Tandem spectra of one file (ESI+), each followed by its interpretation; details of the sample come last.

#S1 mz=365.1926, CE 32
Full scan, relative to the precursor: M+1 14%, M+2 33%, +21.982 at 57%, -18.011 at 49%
72.9363: 0.04
84.0807: 0.43 = C5H10N+
95.0857: 0.06 = C7H11+
123.0806: 0.34 = C8H11O+
130.0860: 0.12 = C6H12NO2+
147.1143: 0.07
171.0842: 0.25 = C9H15OS+ (loss of C7H18N2O2S)
218.8676: 0.04
219.0871: 0.49 = C10H19OS2+ (loss of C6H14N2O2)
254.1576: 0.16 = C14H24NOS+ (loss of C2H9NO2S)
302.1595: 0.06
315.0661: 0.15
315.1938: 0.04
317.1904: 0.17 = C15H29N2O3S+ (loss of CH4S)
333.0780: 0.23
336.9297: 0.10
351.0901: 0.11
365.1925: 1.00 = precursor
Which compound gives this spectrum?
Ion C16H33N2O3S2+, likely [M+H]+ of C16H32N2O3S2; structure open. RT 9.6 min.
Chance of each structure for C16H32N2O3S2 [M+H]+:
18% CSCCC(CCCCC(=O)NCCCCC(N)C(=O)O)SC (in silico)
82% none of these

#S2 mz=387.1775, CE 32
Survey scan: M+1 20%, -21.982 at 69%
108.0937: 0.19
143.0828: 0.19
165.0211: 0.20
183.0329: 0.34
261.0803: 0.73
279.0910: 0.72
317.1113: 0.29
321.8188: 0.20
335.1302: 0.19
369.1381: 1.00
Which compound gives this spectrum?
Ion formula probably C20H28NaO6+. RT 9.7 min.

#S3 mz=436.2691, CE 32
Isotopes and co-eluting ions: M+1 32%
58.0654: 0.02 = C3H8N+
84.0804: 0.02 = C5H10N+
112.1118: 0.04 = C7H14N+
144.0810: 0.02 = C10H10N+
218.1553: 0.03
346.2351: 0.03
374.2333: 0.03 = C22H32NO4+ (loss of C2H6O2)
390.2617: 0.04
392.2439: 0.16 = C22H34NO5+ (loss of C2H4O)
404.1295: 0.04
405.1524: 0.02
418.2733: 0.02
427.3212: 0.03
427.8103: 0.02
436.2688: 1.00 = precursor
What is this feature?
Ion formula probably C24H38NO6+. RT 9.7 min.

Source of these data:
Organism or sample type: Homo sapiens
MS platform: Thermo Q Exactive HF-X Orbitrap
Material: seminal plasma
Clinical group: normal semen quality
Birth outcome: Not-live birth
Sample: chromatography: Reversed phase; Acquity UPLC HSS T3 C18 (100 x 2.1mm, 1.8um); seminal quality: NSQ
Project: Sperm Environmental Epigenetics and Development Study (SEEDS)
